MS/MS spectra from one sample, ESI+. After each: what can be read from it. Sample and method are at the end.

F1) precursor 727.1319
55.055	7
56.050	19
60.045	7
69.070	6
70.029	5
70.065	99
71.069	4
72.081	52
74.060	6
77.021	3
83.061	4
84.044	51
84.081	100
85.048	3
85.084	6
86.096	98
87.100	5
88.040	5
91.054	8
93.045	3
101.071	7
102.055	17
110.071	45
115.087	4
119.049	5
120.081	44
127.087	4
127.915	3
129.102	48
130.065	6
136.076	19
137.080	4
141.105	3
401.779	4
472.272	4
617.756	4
By mass alone: 136.076 C8H10NO+, 130.065 C9H8N+, 129.102 C6H13N2O+, 120.081 C8H10N+, 110.071 C5H8N3+, 102.055 C4H8NO2+, 101.071 C4H9N2O+, 91.054 C7H7+, 86.096 C5H12N+, 84.081 C5H10N+, 84.044 C4H6NO+, 74.060 C3H8NO+, 72.081 C4H10N+, 70.065 C4H8N+, 69.070 C5H9+, 60.045 C2H6NO+, 56.050 C3H6N+, 55.055 C4H7+. Formula: undetermined. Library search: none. Eluted at 6.1 min.

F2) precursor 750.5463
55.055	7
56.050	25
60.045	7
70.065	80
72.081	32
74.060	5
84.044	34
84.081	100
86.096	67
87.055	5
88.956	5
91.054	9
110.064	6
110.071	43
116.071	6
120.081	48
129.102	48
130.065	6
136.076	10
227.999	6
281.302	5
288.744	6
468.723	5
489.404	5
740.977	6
By mass alone: 136.076 C8H10NO+, 130.065 C9H8N+, 129.102 C6H13N2O+, 120.081 C8H10N+, 116.071 C5H10NO2+, 110.071 C5H8N3+, 91.054 C7H7+, 87.055 C3H7N2O+, 86.096 C5H12N+, 84.081 C5H10N+, 84.044 C4H6NO+, 74.060 C3H8NO+, 72.081 C4H10N+, 70.065 C4H8N+, 60.045 C2H6NO+, 56.050 C3H6N+, 55.055 C4H7+. Formula candidates: C38H76N3O11+ 0.08. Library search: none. Eluted at 6.2 min.

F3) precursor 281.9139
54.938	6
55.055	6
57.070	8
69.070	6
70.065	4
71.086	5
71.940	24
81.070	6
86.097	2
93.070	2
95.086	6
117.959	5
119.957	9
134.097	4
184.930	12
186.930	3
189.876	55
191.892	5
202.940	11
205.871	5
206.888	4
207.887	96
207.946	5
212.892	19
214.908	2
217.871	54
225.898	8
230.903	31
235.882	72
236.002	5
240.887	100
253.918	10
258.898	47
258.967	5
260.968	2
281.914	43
Likely inorganic or metal-containing ion. Eluted at 5.8 min.

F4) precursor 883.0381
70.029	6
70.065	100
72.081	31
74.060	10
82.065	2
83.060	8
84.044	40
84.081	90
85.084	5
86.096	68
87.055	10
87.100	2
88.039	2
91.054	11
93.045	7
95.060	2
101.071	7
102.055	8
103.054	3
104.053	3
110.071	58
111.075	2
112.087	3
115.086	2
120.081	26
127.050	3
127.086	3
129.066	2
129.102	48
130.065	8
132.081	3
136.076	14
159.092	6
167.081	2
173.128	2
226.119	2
By mass alone: 159.092 C10H11N2+, 136.076 C8H10NO+, 130.065 C9H8N+, 129.102 C6H13N2O+, 120.081 C8H10N+, 110.071 C5H8N3+, 102.055 C4H8NO2+, 101.071 C4H9N2O+, 93.045 C5H5N2+, 91.054 C7H7+, 87.055 C3H7N2O+, 86.096 C5H12N+, 84.081 C5H10N+, 84.044 C4H6NO+, 83.060 C4H7N2+, 74.060 C3H8NO+, 72.081 C4H10N+, 70.065 C4H8N+, 70.029 C3H4NO+. Formula: undetermined. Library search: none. Eluted at 6.2 min.

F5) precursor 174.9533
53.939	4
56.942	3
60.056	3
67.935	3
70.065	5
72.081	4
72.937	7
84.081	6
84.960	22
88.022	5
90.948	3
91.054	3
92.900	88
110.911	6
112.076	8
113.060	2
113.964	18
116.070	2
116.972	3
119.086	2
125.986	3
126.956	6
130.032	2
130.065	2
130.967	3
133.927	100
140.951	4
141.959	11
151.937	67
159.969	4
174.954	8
Likely inorganic or metal-containing ion. Eluted at 6.6 min.

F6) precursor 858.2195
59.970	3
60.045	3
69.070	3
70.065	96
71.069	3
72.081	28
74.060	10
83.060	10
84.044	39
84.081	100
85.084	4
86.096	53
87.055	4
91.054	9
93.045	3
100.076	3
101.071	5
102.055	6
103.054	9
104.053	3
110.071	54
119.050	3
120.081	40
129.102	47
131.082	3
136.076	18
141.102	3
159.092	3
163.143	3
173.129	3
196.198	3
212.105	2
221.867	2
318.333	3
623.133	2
By mass alone: 136.076 C8H10NO+, 129.102 C6H13N2O+, 120.081 C8H10N+, 110.071 C5H8N3+, 103.054 C8H7+, 102.055 C4H8NO2+, 101.071 C4H9N2O+, 91.054 C7H7+, 86.096 C5H12N+, 84.081 C5H10N+, 84.044 C4H6NO+, 83.060 C4H7N2+, 74.060 C3H8NO+, 72.081 C4H10N+, 70.065 C4H8N+. Formula: undetermined. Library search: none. Eluted at 6.2 min.

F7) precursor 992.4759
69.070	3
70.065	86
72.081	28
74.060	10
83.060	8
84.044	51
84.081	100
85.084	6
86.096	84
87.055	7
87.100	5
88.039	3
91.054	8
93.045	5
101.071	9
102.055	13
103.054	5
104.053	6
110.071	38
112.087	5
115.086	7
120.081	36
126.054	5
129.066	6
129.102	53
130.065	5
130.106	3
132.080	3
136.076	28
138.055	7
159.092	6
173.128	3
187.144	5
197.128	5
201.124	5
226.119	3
By mass alone: 159.092 C10H11N2+, 138.055 C7H8NO2+, 136.076 C8H10NO+, 130.065 C9H8N+, 129.102 C6H13N2O+, 120.081 C8H10N+, 115.086 C5H11N2O+, 110.071 C5H8N3+, 102.055 C4H8NO2+, 101.071 C4H9N2O+, 91.054 C7H7+, 87.055 C3H7N2O+, 86.096 C5H12N+, 84.081 C5H10N+, 84.044 C4H6NO+, 83.060 C4H7N2+, 74.060 C3H8NO+, 72.081 C4H10N+, 70.065 C4H8N+. Formula: undetermined. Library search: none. Eluted at 6.0 min.

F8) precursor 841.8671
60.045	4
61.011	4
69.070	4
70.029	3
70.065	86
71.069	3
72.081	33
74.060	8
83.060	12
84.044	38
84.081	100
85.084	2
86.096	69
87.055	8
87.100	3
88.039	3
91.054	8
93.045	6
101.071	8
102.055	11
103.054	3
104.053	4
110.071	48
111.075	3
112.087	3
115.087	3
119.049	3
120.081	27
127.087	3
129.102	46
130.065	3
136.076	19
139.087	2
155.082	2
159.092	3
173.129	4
By mass alone: 136.076 C8H10NO+, 129.102 C6H13N2O+, 120.081 C8H10N+, 110.071 C5H8N3+, 102.055 C4H8NO2+, 101.071 C4H9N2O+, 93.045 C5H5N2+, 91.054 C7H7+, 87.055 C3H7N2O+, 86.096 C5H12N+, 84.081 C5H10N+, 84.044 C4H6NO+, 83.060 C4H7N2+, 74.060 C3H8NO+, 72.081 C4H10N+, 70.065 C4H8N+. Formula: undetermined. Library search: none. Eluted at 6.2 min.

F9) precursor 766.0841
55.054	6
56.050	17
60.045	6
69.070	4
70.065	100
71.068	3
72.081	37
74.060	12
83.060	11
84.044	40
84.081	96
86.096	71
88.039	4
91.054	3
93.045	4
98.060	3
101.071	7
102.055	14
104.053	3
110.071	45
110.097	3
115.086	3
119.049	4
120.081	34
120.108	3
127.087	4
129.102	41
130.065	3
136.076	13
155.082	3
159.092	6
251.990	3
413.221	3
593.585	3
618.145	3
By mass alone: 159.092 C10H11N2+, 136.076 C8H10NO+, 129.102 C6H13N2O+, 120.081 C8H10N+, 110.071 C5H8N3+, 102.055 C4H8NO2+, 101.071 C4H9N2O+, 86.096 C5H12N+, 84.081 C5H10N+, 84.044 C4H6NO+, 83.060 C4H7N2+, 74.060 C3H8NO+, 72.081 C4H10N+, 70.065 C4H8N+, 60.045 C2H6NO+, 56.050 C3H6N+, 55.054 C4H7+. Formula: undetermined. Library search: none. Eluted at 6.2 min.

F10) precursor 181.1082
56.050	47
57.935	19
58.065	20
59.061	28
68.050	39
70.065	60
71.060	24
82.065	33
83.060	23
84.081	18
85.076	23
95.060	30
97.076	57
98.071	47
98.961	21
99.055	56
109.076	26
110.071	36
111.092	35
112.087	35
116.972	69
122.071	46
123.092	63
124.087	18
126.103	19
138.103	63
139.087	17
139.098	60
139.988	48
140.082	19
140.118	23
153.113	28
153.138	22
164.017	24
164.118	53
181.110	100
Neutral losses: CO to 153.113, C2H2O to 139.098, HNCO to 138.103. By mass alone: 153.113 C7H13N4+, 140.082 C6H10N3O+, 139.098 C6H11N4+, 139.087 C7H11N2O+, 138.103 C7H12N3+, 126.103 C6H12N3+, 124.087 C6H10N3+, 123.092 C7H11N2+, 122.071 C6H8N3+, 112.087 C5H10N3+, 111.092 C6H11N2+, 110.071 C5H8N3+, 109.076 C6H9N2+, 99.055 C4H7N2O+, 98.071 C4H8N3+, 97.076 C5H9N2+, 95.060 C5H7N2+, 85.076 C4H9N2+, 84.081 C5H10N+, 83.060 C4H7N2+, 82.065 C5H8N+, 71.060 C3H7N2+, 70.065 C4H8N+, 68.050 C4H6N+, 59.061 C2H7N2+, 58.065 C3H8N+, 56.050 C3H6N+. Formula: undetermined. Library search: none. Eluted at 4.5 min.

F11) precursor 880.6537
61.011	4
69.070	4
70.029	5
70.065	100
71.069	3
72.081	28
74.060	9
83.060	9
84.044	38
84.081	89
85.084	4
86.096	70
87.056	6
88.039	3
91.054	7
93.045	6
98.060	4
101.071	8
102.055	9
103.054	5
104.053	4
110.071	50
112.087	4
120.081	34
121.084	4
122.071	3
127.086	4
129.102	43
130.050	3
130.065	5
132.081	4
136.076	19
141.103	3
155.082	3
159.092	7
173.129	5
By mass alone: 159.092 C10H11N2+, 136.076 C8H10NO+, 129.102 C6H13N2O+, 120.081 C8H10N+, 110.071 C5H8N3+, 102.055 C4H8NO2+, 101.071 C4H9N2O+, 93.045 C5H5N2+, 91.054 C7H7+, 87.056 C3H7N2O+, 86.096 C5H12N+, 84.081 C5H10N+, 84.044 C4H6NO+, 83.060 C4H7N2+, 74.060 C3H8NO+, 72.081 C4H10N+, 70.065 C4H8N+. Formula: undetermined. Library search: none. Eluted at 6.1 min.

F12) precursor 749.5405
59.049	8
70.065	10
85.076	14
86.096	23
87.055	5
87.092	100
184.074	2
By mass alone: 87.092 C4H11N2+, 86.096 C5H12N+, 85.076 C4H9N2+, 70.065 C4H8N+, 59.049 C3H7O+. Formula: undetermined. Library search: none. Eluted at 5.1 min.

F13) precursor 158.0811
56.050	33	C3H6N+
67.054	2
69.070	18	C5H9+
70.065	18	C4H8N+
74.938	8
75.935	3
84.044	7	C4H6NO+
84.081	5	C5H10N+
86.096	36	C5H12N+
98.060	4
102.055	22	C4H8NO2+
112.076	17	C6H10NO+
112.112	100
115.964	9
116.070	3
116.961	3
116.967	5
130.123	6
140.071	3
158.081	8	C7H12NO3+ precursor
C7H12NO3+; most likely C7H11NO3 as [M+H]+. No structure assigned. Eluted at 5.9 min.

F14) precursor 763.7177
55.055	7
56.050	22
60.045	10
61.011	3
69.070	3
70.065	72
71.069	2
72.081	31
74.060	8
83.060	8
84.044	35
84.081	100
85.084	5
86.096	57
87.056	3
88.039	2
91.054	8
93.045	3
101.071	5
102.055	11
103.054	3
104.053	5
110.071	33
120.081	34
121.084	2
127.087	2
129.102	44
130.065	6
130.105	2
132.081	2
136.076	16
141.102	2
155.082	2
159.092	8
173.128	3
By mass alone: 159.092 C10H11N2+, 136.076 C8H10NO+, 130.065 C9H8N+, 129.102 C6H13N2O+, 120.081 C8H10N+, 110.071 C5H8N3+, 102.055 C4H8NO2+, 101.071 C4H9N2O+, 91.054 C7H7+, 86.096 C5H12N+, 84.081 C5H10N+, 84.044 C4H6NO+, 83.060 C4H7N2+, 74.060 C3H8NO+, 72.081 C4H10N+, 70.065 C4H8N+, 60.045 C2H6NO+, 56.050 C3H6N+, 55.055 C4H7+. Formula: undetermined. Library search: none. Eluted at 6.2 min.

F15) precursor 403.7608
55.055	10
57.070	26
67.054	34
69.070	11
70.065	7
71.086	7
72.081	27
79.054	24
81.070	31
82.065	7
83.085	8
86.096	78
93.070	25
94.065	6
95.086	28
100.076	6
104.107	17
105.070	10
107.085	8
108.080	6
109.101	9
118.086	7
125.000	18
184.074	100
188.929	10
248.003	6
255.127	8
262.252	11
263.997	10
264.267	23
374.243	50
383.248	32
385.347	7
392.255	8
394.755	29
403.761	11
By mass alone: 118.086 C5H12NO2+, 109.101 C8H13+, 108.080 C7H10N+, 107.085 C8H11+, 105.070 C8H9+, 104.107 C5H14NO+, 100.076 C5H10NO+, 95.086 C7H11+, 94.065 C6H8N+, 93.070 C7H9+, 86.096 C5H12N+, 83.085 C6H11+, 82.065 C5H8N+, 81.070 C6H9+, 79.054 C6H7+, 72.081 C4H10N+, 71.086 C5H11+, 70.065 C4H8N+, 69.070 C5H9+, 67.054 C5H7+, 57.070 C4H9+, 55.055 C4H7+. Formula: undetermined. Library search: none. Eluted at 5.9 min.

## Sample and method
Species: Mus musculus
MS platform: Q Exactive
Preparation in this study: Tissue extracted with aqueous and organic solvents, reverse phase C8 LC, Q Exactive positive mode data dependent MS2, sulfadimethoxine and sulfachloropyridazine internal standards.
This injection: material: small intestine tissue; distance from anus: 15 cm; treatment: uninfected control; time: 12 days post infection; method: C8 reverse phase, positive mode, Q Exactive ddMS2; setting: ileum; health: healthy
Title: Mice GIMap Small-Intestine Positive
Repository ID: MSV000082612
